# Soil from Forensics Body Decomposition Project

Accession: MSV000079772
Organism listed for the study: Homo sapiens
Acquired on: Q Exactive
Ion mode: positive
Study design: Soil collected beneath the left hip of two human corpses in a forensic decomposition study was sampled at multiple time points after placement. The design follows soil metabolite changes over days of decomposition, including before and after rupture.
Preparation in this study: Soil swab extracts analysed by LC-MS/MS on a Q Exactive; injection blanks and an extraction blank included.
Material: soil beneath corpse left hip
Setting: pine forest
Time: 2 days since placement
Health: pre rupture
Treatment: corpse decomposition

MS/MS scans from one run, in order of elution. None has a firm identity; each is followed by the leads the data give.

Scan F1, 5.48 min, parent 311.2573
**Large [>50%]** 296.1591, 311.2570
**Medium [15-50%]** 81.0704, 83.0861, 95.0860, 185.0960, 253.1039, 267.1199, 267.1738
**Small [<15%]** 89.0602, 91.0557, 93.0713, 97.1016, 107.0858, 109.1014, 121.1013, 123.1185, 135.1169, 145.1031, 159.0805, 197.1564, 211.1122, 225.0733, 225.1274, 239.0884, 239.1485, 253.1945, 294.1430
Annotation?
Tentative composition C19H35O3+. Much of the strong signal is not assigned to this ion.

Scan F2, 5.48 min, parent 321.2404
**Large [>50%]** 321.2404 [precursor]
**Medium [15-50%]** 81.0705 [C6H9+], 95.0860 [C7H11+], 109.1015 [C8H13+], 121.1013, 149.1325 [C11H17+], 304.1277, 305.2470, 306.1439
**Small [<15%]** 79.0548 [C6H7+], 83.0861 [C6H11+], 93.0704 [C7H9+], 97.1017 [C7H13+], 105.0702 [C8H9+], 107.0859 [C8H11+], 119.0858 [C9H11+], 123.1169 [C9H15+], 133.1012 [C10H13+], 135.1169 [C10H15+], 147.1167 [C11H15+], 151.1137, 161.1324 [C12H17+], 163.1481 [C12H19+], 207.1743 [C14H23O+], 257.2264, 275.2410, 287.2363, 305.1309
What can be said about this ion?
C18H34NaO3+; most likely C18H34O3 as [M+Na]+. No structure assigned.

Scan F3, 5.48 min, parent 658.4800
**Large [>50%]** 89.0602, 133.0860
**Medium [15-50%]** 85.1017 [C6H13+], 177.1122, 187.1118 [C13H15O+], 315.1949 [C20H27O3+]
**Small [<15%]** 81.0704 [C6H9+], 83.0861 [C6H11+], 87.0445 [C4H7O2+], 93.0704 [C7H9+], 95.0860 [C7H11+], 97.1017 [C7H13+], 107.0859 [C8H11+], 109.1028, 117.0912 [C6H13O2+], 119.0858 [C9H11+], 121.1015, 133.1028, 135.1184, 145.1011 [C11H13+], 147.1186, 149.1345, 159.1170 [C12H15+], 173.1323 [C13H17+], 205.1100 [C12H15NO2+•], 243.2323 [C15H31O2+], 253.1948 [C19H25+], 447.3461
What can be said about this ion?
Tentative composition C38H64N3O6+.
Possible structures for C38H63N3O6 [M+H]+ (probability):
CCC1C=CCCC2(CC3CCC4C(C(=O)OCCCCCCCCCCCCCCCC(=O)O)C5(CCCC(C)O5)NC(=N2)N34)O1 (0.23)
other (0.77)
